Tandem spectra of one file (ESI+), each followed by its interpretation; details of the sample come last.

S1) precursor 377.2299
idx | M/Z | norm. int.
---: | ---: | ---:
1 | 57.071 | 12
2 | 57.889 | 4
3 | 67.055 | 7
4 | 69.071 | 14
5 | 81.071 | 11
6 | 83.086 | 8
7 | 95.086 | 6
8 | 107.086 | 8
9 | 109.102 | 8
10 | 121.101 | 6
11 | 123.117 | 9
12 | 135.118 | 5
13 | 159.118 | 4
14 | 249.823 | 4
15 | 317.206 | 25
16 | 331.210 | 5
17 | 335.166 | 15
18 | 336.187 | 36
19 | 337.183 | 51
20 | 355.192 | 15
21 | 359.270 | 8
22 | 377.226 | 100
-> By mass alone: 135.118 C10H15+, 123.117 C9H15+, 121.101 C9H13+, 109.102 C8H13+, 107.086 C8H11+, 95.086 C7H11+, 83.086 C6H11+, 81.071 C6H9+, 69.071 C5H9+, 67.055 C5H7+, 57.071 C4H9+. No confident formula. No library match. Elutes at 13.4 min.

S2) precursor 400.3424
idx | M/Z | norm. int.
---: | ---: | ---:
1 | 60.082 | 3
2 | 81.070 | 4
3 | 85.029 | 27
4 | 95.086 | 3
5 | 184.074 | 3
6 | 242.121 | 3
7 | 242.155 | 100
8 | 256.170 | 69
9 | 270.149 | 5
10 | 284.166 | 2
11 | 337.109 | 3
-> Ion formula C23H46NO4+; adduct and structure open. Some main peaks are unassigned, so the spectrum may be mixed. Elutes at 13.4 min.

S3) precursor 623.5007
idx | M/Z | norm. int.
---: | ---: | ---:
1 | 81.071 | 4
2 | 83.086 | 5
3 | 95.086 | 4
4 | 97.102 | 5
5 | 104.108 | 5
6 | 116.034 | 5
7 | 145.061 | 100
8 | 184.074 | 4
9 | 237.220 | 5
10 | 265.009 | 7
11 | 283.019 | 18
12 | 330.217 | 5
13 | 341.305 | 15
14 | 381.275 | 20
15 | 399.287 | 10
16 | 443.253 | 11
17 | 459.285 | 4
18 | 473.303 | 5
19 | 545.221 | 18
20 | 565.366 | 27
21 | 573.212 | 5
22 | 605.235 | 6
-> Best ion formula, uncertain: C36H67N2O6+. Another ion of the same compound would help confirm this. Estimated probability 0.63. Elutes at 13.5 min.
Peaks:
- 399.287 C21H39N2O5+
- 381.275 C21H37N2O4+
- 145.061 C5H9N2O3+
- 116.034 C4H6NO3+
- 104.108 C5H14NO+
- 97.102 C7H13+
- 95.086 C7H11+
- 83.086 C6H11+

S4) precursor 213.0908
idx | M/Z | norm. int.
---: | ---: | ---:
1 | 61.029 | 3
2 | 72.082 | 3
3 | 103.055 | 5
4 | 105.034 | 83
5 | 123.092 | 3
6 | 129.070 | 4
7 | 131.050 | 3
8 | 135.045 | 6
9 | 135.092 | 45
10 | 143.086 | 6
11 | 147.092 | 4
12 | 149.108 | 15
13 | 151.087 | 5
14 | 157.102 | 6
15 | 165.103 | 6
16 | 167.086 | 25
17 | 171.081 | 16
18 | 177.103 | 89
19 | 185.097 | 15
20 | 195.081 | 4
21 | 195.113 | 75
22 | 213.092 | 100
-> Best ion formula, uncertain: C14H13O2+. Elutes at 13.4 min.

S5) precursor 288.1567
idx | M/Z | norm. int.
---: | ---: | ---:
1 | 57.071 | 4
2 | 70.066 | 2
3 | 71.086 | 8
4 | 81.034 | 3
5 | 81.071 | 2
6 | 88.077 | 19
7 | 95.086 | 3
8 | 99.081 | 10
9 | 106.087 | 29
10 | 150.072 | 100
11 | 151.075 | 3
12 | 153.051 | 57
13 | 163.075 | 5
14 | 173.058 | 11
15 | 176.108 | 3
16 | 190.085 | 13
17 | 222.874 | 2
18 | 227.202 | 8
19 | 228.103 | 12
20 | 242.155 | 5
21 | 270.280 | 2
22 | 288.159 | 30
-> By mass alone: 106.087 C4H12NO2+, 99.081 C6H11O+, 88.077 C4H10NO+, 71.086 C5H11+. No confident formula. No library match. Elutes at 13.4 min.

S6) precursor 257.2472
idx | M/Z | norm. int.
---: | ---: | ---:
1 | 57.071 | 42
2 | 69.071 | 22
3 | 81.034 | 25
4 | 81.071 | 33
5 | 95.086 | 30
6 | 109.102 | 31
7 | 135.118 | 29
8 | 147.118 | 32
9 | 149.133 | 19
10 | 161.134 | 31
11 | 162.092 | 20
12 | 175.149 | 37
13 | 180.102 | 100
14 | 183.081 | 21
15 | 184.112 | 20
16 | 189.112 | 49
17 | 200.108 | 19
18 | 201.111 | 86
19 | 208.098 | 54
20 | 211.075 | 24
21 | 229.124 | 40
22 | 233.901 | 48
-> Best ion formula, uncertain: C16H33O2+. Elutes at 13.4 min.

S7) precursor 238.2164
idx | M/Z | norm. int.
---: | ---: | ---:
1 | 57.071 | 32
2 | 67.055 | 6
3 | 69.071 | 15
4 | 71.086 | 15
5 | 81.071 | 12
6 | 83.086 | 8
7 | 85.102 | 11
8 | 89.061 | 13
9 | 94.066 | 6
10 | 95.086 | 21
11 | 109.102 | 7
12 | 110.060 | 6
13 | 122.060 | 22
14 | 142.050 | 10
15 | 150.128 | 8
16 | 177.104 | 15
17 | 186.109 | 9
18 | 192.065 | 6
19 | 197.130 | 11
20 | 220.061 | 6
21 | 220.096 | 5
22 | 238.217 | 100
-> Best ion formula, uncertain: C15H28NO+. Estimated probability 0.81. Elutes at 13.4 min.
Peaks:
- 238.217 C15H28NO+ (precursor)
- 150.128 C10H16N+ (loss of C5H12O)
- 110.060 C6H8NO+
- 109.102 C8H13+
- 95.086 C7H11+
- 94.066 C6H8N+
- 85.102 C6H13+
- 83.086 C6H11+
- 81.071 C6H9+
- 71.086 C5H11+
- 69.071 C5H9+
- 67.055 C5H7+
- 57.071 C4H9+

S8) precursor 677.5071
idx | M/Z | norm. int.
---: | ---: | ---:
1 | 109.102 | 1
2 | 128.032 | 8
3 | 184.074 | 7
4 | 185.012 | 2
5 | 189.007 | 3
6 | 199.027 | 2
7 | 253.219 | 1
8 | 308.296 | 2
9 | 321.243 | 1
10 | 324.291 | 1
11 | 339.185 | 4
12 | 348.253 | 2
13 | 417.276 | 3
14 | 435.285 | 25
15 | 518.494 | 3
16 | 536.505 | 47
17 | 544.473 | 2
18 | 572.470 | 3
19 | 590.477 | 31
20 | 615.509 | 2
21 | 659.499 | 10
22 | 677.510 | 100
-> [M+Na]+ of C37H70N2O7; a weak lead is CC(C)CCCCCCCCCCCC(=O)OC(CCCCCCCCCCCC(C)C)CC(=O)NCC(=O)NC(CO)C(=O)O or something close to it. Estimated probability 0.52. Elutes at 13.4 min.
Peaks:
- 677.510 C37H70N2NaO7+ (precursor)
- 659.499 C37H68N2NaO6+ (loss of H2O)
- 615.509 C36H68N2NaO4+ (loss of CH2O3)
- 590.477 C34H65NNaO5+ (loss of C3H5NO2)
- 572.470 C36H62NO4+
- 435.285 C22H40N2NaO5+
- 417.276 C22H38N2NaO4+
- 348.253 C19H35NNaO3+
- 128.032 C3H7NNaO3+
Possible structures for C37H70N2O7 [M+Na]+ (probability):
- CC(C)CCCCCCCCCCCC(=O)OC(CCCCCCCCCCCC(C)C)CC(=O)NCC(=O)NC(CO)C(=O)O 41%
- NAGlySer 15:0/17:0, CCCCCCCCCCCCCCC(=O)OC(CCCCCCCC)CCCCCCCC(=O)NCC(=O)NC(CO)C(=O)O 7%
- CCCC(C)CCCCCCCCCC(CC(=O)NCC(=O)NC(CO)C(=O)O)OC(=O)CCCCCCCCCCCC(C)C 4%
- not listed 48%

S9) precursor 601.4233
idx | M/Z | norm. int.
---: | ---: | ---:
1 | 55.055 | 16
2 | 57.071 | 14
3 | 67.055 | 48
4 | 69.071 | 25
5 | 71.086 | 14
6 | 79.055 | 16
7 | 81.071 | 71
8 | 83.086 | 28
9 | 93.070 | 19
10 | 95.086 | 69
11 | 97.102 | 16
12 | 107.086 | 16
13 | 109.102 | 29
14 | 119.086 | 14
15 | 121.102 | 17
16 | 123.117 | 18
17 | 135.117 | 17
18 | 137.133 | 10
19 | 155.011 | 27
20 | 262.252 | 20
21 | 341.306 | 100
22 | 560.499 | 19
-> By mass alone: 137.133 C10H17+, 135.117 C10H15+, 123.117 C9H15+, 121.102 C9H13+, 119.086 C9H11+, 109.102 C8H13+, 107.086 C8H11+, 97.102 C7H13+, 95.086 C7H11+, 93.070 C7H9+, 83.086 C6H11+, 81.071 C6H9+, 79.055 C6H7+, 71.086 C5H11+, 69.071 C5H9+, 67.055 C5H7+, 55.055 C4H7+. Ranked ion formulas (unconfirmed): C33H62O7P+ (88% of fragment height); C40H57O4+ (83% of fragment height). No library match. Elutes at 13.4 min.

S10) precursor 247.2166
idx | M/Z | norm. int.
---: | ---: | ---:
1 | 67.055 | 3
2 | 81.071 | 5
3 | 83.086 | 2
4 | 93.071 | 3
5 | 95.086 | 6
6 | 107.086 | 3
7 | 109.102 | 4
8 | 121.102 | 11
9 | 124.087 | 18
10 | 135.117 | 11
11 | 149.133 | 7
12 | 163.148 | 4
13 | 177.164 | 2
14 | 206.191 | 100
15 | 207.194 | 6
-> Best ion formula, uncertain: C16H27N2+. Estimated probability 0.84. Elutes at 13.4 min.
Peaks:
- 206.191 C14H24N+ (loss of C2H3N)
- 163.148 C12H19+ (loss of C4H8N2)
- 149.133 C11H17+ (loss of C5H10N2)
- 135.117 C10H15+
- 121.102 C9H13+
- 95.086 C7H11+
- 81.071 C6H9+

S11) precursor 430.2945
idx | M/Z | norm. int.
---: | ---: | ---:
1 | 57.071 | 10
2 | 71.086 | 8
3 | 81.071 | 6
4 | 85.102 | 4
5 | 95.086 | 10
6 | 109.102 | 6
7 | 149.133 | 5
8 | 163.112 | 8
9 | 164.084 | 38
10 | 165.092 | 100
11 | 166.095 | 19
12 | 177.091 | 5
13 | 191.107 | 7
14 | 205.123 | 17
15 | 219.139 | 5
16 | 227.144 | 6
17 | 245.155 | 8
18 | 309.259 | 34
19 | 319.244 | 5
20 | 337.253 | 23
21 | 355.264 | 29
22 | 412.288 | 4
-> Losses from the precursor: C2H5NO2 to 355.264. Ranked ion formulas (unconfirmed): C26H40NO4+ (90% of fragment height). Assuming C26H40NO4+: fragment formulas: 412.288 C26H38NO3+, 355.264 C24H35O2+, 337.253 C24H33O+, 319.244 C24H31+, 309.259 C23H33+, 245.155 C16H21O2+, 227.144 C16H19O+, 219.139 C14H19O2+, 205.123 C13H17O2+, 191.107 C12H15O2+, 177.091 C11H13O2+, 165.092 C10H13O2+, 163.112 C11H15O+, 149.133 C11H17+, 109.102 C8H13+, 95.086 C7H11+, 85.102 C6H13+, 81.071 C6H9+, 71.086 C5H11+, 57.071 C4H9+. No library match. Elutes at 13.4 min.

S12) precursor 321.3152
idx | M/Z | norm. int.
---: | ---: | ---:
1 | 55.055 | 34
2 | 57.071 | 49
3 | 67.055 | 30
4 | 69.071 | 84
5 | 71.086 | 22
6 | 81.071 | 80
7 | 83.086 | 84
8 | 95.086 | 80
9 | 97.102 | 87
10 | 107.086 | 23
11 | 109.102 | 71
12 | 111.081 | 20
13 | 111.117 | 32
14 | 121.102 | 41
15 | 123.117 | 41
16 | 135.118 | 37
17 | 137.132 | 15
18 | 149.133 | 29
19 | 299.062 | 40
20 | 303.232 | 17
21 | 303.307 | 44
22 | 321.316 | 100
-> Likely formula C22H42O2 ([M+H-H2O]+, ion C22H41O+). Likely class: Fatty Acyls. Estimated probability 0.84. Elutes at 13.4 min.
Peaks:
- 321.316 C22H41O+ (precursor)
- 303.307 C22H39+ (loss of H2O)
- 149.133 C11H17+
- 137.132 C10H17+
- 135.118 C10H15+
- 123.117 C9H15+
- 121.102 C9H13+
- 111.117 C8H15+
- 111.081 C7H11O+
- 109.102 C8H13+
- 107.086 C8H11+
- 97.102 C7H13+
- 95.086 C7H11+
- 83.086 C6H11+
- 81.071 C6H9+
- 71.086 C5H11+
- 69.071 C5H9+
- 67.055 C5H7+
- 57.071 C4H9+
- 55.055 C4H7+

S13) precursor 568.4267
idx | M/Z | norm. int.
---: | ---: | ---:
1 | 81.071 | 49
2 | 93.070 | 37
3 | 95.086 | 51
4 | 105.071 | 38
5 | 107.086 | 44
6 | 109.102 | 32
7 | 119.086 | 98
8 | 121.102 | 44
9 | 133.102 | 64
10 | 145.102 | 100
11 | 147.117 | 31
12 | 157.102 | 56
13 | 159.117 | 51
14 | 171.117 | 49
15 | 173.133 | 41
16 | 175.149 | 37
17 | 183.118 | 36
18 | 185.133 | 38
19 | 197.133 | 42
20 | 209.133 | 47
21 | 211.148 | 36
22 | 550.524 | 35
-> By mass alone: 173.133 C13H17+, 171.117 C13H15+, 159.117 C12H15+, 157.102 C12H13+, 147.117 C11H15+, 145.102 C11H13+, 133.102 C10H13+, 121.102 C9H13+, 119.086 C9H11+, 109.102 C8H13+, 107.086 C8H11+, 105.071 C8H9+, 95.086 C7H11+, 93.070 C7H9+, 81.071 C6H9+. No confident formula. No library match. Elutes at 13.4 min.

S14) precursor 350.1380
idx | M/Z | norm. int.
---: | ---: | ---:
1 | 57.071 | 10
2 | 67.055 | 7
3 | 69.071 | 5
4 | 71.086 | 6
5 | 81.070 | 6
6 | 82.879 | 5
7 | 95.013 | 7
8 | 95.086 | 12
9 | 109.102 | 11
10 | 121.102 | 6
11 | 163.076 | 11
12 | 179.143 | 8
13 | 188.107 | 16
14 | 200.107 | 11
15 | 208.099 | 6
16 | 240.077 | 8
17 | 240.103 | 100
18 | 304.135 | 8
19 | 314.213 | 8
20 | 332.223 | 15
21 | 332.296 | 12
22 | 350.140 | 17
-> Best ion formula, uncertain: C21H20NO4+. Estimated probability 0.63. Elutes at 13.4 min.
Peaks:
- 350.140 C21H20NO4+ (precursor)
- 304.135 C20H18NO2+ (loss of CH2O2)
- 240.103 C15H14NO2+
- 208.099 C11H14NO3+
- 200.107 C13H14NO+
- 188.107 C12H14NO+
- 163.076 C10H11O2+
- 121.102 C9H13+
- 109.102 C8H13+
- 95.086 C7H11+
- 95.013 C5H3O2+
- 81.070 C6H9+
- 71.086 C5H11+
- 69.071 C5H9+
- 67.055 C5H7+
- 57.071 C4H9+

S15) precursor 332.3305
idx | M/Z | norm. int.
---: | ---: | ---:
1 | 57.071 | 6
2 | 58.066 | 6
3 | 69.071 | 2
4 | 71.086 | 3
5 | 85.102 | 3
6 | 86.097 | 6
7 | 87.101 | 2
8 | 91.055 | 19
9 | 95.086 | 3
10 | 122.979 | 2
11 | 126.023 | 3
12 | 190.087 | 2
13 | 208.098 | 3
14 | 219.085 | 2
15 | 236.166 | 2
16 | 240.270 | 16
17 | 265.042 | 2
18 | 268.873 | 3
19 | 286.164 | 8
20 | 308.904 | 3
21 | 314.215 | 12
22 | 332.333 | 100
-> [M]+ of C23H42N; probably Benzyl-dimethyl-tetradecylammonium, CCCCCCCCCCCCCC[N+](C)(C)Cc1ccccc1 or a near isomer. Estimated probability 0.89. Elutes at 13.4 min.
Peaks:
- 332.333 C23H42N+ (precursor)
- 240.270 C16H34N+ (loss of C7H8)
- 95.086 C7H11+
- 91.055 C7H7+
- 86.097 C5H12N+
- 85.102 C6H13+
- 71.086 C5H11+
- 69.071 C5H9+
- 58.066 C3H8N+
- 57.071 C4H9+
Possible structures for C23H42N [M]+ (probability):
- Benzyl-dimethyl-tetradecylammonium, CCCCCCCCCCCCCC[N+](C)(C)Cc1ccccc1 10%
- not listed 90%

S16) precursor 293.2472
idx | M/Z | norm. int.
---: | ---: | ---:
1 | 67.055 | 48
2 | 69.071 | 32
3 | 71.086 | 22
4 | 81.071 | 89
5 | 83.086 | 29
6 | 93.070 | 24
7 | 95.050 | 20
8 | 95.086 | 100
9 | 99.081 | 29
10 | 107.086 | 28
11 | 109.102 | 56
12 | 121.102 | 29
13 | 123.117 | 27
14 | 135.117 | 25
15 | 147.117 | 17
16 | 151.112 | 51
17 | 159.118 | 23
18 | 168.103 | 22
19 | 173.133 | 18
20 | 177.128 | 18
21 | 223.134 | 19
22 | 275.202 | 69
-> Tentatively the lipid FA 18:3 methyl ester (C19H32O2, [M+H]+). Estimated probability 0.56. Elutes at 13.4 min.
Peaks:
- 177.128 C12H17O+
- 159.118 C12H15+
- 151.112 C10H15O+
- 147.117 C11H15+
- 135.117 C10H15+
- 123.117 C9H15+
- 121.102 C9H13+
- 109.102 C8H13+
- 107.086 C8H11+
- 99.081 C6H11O+
- 95.086 C7H11+
- 95.050 C6H7O+
- 93.070 C7H9+
- 83.086 C6H11+
- 81.071 C6H9+
- 71.086 C5H11+
- 69.071 C5H9+
- 67.055 C5H7+

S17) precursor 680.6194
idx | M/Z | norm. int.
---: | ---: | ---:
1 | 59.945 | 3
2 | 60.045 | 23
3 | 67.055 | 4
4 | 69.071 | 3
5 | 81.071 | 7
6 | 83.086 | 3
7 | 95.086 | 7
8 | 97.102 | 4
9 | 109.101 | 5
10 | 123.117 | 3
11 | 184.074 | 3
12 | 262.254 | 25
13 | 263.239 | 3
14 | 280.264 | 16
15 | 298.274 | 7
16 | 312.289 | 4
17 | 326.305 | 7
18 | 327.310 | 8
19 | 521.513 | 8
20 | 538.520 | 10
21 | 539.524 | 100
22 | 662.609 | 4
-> Ion formula C42H82NO5+; adduct and structure open. Elutes at 13.4 min.

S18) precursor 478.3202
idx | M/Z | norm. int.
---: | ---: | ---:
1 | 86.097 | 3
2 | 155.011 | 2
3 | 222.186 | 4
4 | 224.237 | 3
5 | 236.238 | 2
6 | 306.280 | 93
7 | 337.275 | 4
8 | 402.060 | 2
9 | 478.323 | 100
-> Ranked ion formulas (unconfirmed): C24H48NO6S+ (68% of fragment height). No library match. Elutes at 13.4 min.

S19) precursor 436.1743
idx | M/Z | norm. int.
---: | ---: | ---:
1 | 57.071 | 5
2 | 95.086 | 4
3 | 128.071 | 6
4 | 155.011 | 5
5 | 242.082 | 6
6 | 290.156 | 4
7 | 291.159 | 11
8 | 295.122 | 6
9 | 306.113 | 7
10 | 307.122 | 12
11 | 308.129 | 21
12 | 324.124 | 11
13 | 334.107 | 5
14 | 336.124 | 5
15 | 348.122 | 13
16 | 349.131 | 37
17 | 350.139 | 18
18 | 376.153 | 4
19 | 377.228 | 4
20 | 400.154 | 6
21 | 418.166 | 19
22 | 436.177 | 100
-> Best ion formula, uncertain: C25H26NO6+. Estimated probability 0.80. Elutes at 13.4 min.
Peaks:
- 436.177 C25H26NO6+ (precursor)
- 418.166 C25H24NO5+ (loss of H2O)
- 350.139 C21H20NO4+ (loss of C4H6O2)
- 349.131 C21H19NO4+•
- 336.124 C20H18NO4+
- 324.124 C19H18NO4+
- 308.129 C19H18NO3+
- 307.122 C19H17NO3+•
- 306.113 C19H16NO3+
- 295.122 C18H17NO3+•
- 290.156 C20H20NO+
- 242.082 C14H12NO3+
- 128.071 C6H10NO2+
- 95.086 C7H11+
- 57.071 C4H9+

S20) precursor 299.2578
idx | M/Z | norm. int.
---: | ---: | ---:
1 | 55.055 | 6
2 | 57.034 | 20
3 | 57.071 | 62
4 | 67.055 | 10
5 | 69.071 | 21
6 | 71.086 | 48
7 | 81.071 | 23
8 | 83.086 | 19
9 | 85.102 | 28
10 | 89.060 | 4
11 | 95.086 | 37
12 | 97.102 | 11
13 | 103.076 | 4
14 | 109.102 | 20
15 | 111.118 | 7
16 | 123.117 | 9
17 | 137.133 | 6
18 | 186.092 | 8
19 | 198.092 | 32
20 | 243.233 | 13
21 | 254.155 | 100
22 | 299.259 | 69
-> Ion formula C18H35O3+; adduct and structure open. Likely class: Glycerolipids. Estimated probability 1.00. Elutes at 13.5 min.
Peaks:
- 299.259 C18H35O3+ (precursor)
- 243.233 C15H31O2+ (loss of C3H4O)
- 137.133 C10H17+
- 123.117 C9H15+
- 111.118 C8H15+
- 109.102 C8H13+
- 103.076 C5H11O2+
- 97.102 C7H13+
- 95.086 C7H11+
- 85.102 C6H13+
- 83.086 C6H11+
- 81.071 C6H9+
- 71.086 C5H11+
- 69.071 C5H9+
- 67.055 C5H7+
- 57.071 C4H9+
- 57.034 C3H5O+
- 55.055 C4H7+

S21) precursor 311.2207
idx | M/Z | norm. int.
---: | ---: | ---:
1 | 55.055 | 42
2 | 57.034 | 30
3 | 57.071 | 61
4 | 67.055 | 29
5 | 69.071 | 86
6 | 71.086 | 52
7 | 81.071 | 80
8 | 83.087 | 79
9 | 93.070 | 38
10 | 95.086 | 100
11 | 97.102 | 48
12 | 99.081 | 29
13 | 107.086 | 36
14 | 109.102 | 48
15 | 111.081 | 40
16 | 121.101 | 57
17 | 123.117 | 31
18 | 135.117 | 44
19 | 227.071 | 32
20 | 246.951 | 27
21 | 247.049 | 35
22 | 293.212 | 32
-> Losses from the precursor: H2O to 293.212. By mass alone: 135.117 C10H15+, 123.117 C9H15+, 121.101 C9H13+, 111.081 C7H11O+, 109.102 C8H13+, 107.086 C8H11+, 99.081 C6H11O+, 97.102 C7H13+, 95.086 C7H11+, 93.070 C7H9+, 81.071 C6H9+, 71.086 C5H11+, 69.071 C5H9+, 67.055 C5H7+, 57.071 C4H9+, 57.034 C3H5O+, 55.055 C4H7+. No confident formula. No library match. Elutes at 13.4 min.

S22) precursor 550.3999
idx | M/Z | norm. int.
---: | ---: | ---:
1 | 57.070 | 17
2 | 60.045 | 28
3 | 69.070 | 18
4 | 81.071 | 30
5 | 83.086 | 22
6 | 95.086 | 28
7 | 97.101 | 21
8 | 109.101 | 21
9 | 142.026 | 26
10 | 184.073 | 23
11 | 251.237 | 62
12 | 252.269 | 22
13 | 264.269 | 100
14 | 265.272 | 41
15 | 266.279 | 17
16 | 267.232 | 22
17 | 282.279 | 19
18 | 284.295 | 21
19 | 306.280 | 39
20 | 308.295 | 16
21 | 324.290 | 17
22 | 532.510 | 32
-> By mass alone: 109.101 C8H13+, 97.101 C7H13+, 95.086 C7H11+, 83.086 C6H11+, 81.071 C6H9+, 69.070 C5H9+, 60.045 C2H6NO+, 57.070 C4H9+. No confident formula. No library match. Elutes at 13.4 min.

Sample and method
Source given for the study: cereal vinegar sediment (food)
Mass spectrometer: Q Exactive HF-X
Preparation in this study: 100 mg sediment extracted with 80% methanol containing 2-chlorophenylalanine, bead grinding, ultrasonication, centrifugation, 0.22 um filtration. Vanquish UHPLC, HSS T3 column, Q Exactive HF-X, positive mode, DDA HCD.
Extract: 80% methanol
Material: cereal vinegar sediment
Method: positive mode, HSS T3, Q Exactive HF-X
Project: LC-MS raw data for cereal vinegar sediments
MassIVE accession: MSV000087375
